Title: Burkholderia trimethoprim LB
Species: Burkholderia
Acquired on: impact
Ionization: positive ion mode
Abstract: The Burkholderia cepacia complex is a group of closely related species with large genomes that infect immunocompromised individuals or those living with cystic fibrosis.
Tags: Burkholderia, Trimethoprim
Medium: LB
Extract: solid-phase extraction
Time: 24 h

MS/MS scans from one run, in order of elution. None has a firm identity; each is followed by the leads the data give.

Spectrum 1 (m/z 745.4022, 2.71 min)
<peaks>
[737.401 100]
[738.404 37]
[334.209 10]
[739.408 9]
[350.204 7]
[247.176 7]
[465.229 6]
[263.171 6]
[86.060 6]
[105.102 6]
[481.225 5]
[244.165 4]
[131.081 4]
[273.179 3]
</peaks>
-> Low-mass fragments fit 105.102 C4H13N2O+, 86.060 C4H8NO+.

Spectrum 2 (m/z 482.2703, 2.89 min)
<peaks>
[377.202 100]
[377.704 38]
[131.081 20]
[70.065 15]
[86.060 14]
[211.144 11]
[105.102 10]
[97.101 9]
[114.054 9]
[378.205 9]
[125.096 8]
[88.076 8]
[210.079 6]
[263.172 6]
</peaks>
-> Low-mass fragments fit 131.081 C5H11N2O2+, 125.096 C8H13O+, 114.054 C5H8NO2+, 105.102 C4H13N2O+, 97.101 C7H13+, 88.076 C4H10NO+, 86.060 C4H8NO+, 70.065 C4H8N+.

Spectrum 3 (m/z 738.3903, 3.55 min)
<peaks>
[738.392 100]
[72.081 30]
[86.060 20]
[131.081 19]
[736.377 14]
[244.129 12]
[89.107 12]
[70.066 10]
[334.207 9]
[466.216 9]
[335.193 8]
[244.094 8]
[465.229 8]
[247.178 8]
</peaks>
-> Low-mass fragments fit 131.081 C5H11N2O2+, 89.107 C4H13N2+, 86.060 C4H8NO+, 72.081 C4H10N+.

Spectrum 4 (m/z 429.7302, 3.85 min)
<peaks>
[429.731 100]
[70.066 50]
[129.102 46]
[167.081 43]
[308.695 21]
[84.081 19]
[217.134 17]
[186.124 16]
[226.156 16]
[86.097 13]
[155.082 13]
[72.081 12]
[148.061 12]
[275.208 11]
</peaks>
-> Low-mass fragments fit 155.082 C7H11N2O2+, 129.102 C6H13N2O+, 86.097 C5H12N+, 84.081 C5H10N+, 72.081 C4H10N+, 70.066 C4H8N+.

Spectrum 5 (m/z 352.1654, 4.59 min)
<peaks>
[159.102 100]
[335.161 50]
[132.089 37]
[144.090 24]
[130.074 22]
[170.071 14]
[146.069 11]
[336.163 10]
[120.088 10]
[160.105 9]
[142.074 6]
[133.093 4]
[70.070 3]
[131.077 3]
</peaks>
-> Tentative composition C20H22N3O3+.
Peaks:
159.102 C8H15O3+
170.071 C10H8N3+

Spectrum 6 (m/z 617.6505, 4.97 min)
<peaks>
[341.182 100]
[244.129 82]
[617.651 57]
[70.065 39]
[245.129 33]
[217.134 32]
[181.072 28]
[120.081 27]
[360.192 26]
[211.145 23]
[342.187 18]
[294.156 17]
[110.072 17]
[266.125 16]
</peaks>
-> Low-mass fragments fit 120.081 C8H10N+, 70.065 C4H8N+.

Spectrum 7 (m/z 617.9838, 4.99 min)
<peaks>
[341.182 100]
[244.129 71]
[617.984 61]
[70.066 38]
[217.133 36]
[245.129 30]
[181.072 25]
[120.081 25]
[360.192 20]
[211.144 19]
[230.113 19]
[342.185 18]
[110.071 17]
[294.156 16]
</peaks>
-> Low-mass fragments fit 120.081 C8H10N+, 70.066 C4H8N+.

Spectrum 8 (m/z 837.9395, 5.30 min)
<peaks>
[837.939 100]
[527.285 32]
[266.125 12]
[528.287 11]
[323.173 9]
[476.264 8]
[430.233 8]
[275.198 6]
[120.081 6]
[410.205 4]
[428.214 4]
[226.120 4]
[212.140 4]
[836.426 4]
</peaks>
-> Low-mass fragments fit 120.081 C8H10N+.

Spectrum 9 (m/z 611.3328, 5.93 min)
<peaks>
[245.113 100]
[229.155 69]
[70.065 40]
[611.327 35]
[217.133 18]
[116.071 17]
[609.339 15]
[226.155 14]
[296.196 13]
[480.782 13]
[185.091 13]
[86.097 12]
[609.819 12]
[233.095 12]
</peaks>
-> Low-mass fragments fit 116.071 C5H10NO2+, 86.097 C5H12N+, 70.065 C4H8N+.

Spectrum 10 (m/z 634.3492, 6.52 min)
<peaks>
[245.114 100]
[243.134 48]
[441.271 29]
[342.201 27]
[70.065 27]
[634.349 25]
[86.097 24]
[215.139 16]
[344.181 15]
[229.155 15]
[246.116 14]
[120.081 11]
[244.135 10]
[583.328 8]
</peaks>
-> Low-mass fragments fit 120.081 C8H10N+, 86.097 C5H12N+, 70.065 C4H8N+.

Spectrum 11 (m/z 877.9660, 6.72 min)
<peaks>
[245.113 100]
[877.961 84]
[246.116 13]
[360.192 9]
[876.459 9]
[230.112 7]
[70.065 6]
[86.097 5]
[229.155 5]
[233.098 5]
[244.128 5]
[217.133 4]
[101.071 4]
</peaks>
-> Low-mass fragments fit 86.097 C5H12N+, 70.065 C4H8N+.

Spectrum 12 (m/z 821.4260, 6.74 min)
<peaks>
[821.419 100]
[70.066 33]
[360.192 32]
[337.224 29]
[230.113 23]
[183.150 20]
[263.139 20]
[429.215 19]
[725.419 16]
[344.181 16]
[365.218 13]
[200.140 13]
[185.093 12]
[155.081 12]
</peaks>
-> Low-mass fragments fit 70.066 C4H8N+.

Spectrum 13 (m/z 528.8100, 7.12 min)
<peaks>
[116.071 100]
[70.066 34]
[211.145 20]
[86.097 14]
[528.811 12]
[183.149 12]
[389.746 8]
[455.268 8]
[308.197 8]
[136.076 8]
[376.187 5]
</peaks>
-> Low-mass fragments fit 136.076 C8H10NO+, 116.071 C5H10NO2+, 86.097 C5H12N+, 70.066 C4H8N+.
